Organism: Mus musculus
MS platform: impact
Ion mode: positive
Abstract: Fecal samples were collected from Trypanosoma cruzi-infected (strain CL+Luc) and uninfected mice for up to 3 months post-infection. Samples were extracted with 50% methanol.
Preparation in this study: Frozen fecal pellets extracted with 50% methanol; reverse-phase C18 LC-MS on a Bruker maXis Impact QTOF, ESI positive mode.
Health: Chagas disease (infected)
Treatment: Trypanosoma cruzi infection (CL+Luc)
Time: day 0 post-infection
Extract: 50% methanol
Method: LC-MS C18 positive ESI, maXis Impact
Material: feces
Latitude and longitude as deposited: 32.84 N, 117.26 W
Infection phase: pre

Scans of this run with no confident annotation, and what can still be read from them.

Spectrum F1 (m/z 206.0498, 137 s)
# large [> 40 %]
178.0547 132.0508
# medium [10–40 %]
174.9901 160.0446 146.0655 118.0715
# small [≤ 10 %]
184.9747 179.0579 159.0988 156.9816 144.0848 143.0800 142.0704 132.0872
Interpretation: Precursor loses CO to 178.0547, CH2O2 to 160.0446.

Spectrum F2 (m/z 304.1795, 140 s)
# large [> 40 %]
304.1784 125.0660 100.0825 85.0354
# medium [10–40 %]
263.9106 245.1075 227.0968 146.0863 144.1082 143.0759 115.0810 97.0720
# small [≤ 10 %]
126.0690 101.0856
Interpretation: Ion formula probably C14H26NO6+. Some main peaks are unassigned, so the spectrum may be mixed.

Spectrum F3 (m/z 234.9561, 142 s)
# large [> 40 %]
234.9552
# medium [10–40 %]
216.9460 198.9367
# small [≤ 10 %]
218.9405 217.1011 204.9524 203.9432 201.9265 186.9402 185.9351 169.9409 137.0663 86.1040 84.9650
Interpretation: Likely inorganic or metal-containing ion.

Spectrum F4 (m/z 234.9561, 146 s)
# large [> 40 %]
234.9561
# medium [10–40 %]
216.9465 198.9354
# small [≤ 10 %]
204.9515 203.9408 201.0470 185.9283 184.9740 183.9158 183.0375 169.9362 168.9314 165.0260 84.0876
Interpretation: Likely inorganic or metal-containing ion.

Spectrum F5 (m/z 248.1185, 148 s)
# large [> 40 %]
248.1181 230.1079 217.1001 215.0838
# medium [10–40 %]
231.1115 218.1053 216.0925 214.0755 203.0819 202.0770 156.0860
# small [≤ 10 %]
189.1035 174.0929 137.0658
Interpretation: Precursor loses H2O to 230.1079, CH4O to 216.0925, C2H6O to 202.0770.

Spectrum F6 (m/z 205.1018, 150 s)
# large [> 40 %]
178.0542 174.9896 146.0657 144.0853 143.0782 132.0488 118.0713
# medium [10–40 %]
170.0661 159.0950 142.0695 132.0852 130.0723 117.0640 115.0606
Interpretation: Precursor loses H2O + NH3 to 170.0661, CH2O2 to 159.0950.

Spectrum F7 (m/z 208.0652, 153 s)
# large [> 40 %]
162.0604 [C6H12NO2S+ (loss of CH2O2)]
# medium [10–40 %]
144.0502 [C6H10NOS+ (loss of CH2O2 + H2O)] 134.0657 [C5H12NOS+ (loss of C2H2O3)] 116.0554
# small [≤ 10 %]
174.9897 163.0634 148.0452 92.0568
Interpretation: C7H14NO4S+; most likely C7H13NO4S as [M+H]+. No structure assigned. Class: Carboxylic acids and derivatives.

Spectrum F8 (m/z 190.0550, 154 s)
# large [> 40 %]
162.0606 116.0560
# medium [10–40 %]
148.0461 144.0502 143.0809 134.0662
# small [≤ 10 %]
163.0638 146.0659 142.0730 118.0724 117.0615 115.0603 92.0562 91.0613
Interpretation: Likely metal adduct ion.

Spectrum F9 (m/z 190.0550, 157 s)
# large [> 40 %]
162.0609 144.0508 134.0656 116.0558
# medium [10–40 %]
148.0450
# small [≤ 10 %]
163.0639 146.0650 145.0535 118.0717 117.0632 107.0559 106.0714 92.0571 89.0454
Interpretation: Likely metal adduct ion.

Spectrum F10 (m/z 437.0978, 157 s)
# large [> 40 %]
230.0471 [C12H8NO4+] 162.0607
# medium [10–40 %]
282.0327 231.0503
# small [≤ 10 %]
411.0800 [C18H16N2NaO8+ (loss of C2H2)] 300.0432 283.0356 264.0230 256.0533 246.0125 238.0436 208.0655 190.0547 163.0635
Interpretation: Ion formula probably C20H18N2NaO8+.

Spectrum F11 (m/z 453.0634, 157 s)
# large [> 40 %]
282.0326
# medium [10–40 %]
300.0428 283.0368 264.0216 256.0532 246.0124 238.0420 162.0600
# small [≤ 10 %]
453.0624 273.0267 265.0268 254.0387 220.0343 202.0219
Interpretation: Ranked ion formulas (unconfirmed): C18H17N2O10S+ (score 0.09, explains 100%).

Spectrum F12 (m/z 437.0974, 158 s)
# large [> 40 %]
230.0468 [C12H8NO4+]
# medium [10–40 %]
282.0324 231.0500 162.0604
# small [≤ 10 %]
411.0795 [C18H16N2NaO8+ (loss of C2H2)] 365.0733 300.0428 283.0357 264.0224 256.0533 246.0121 208.0655 190.0546 163.0635
Interpretation: Ion formula probably C20H18N2NaO8+.

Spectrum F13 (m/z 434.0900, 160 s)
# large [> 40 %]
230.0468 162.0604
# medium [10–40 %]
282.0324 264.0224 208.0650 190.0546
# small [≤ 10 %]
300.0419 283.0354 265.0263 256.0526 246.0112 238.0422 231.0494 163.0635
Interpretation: Ranked ion formulas (unconfirmed): C15H20N3O10S+ (score 0.15, explains 100%).

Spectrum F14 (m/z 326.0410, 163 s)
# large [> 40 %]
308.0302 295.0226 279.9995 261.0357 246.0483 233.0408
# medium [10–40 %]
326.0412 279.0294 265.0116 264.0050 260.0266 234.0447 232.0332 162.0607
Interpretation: The ion is C11H12N5O3S2+.

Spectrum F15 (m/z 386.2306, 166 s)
# large [> 40 %]
386.2314 [precursor] 340.2257 [C17H30N3O4+ (loss of CH2O2)] 110.0776
# medium [10–40 %]
384.2119 341.2239 338.2110 [C17H28N3O4+ (loss of CH4O2)] 156.0823 [C11H10N+]
# small [≤ 10 %]
384.2521 342.2385 [C17H32N3O4+ (loss of CO2)] 162.0582 147.1202 136.0813 112.0933 70.0735
Interpretation: Ion formula probably C18H32N3O6+. This scan alone may not settle the call.
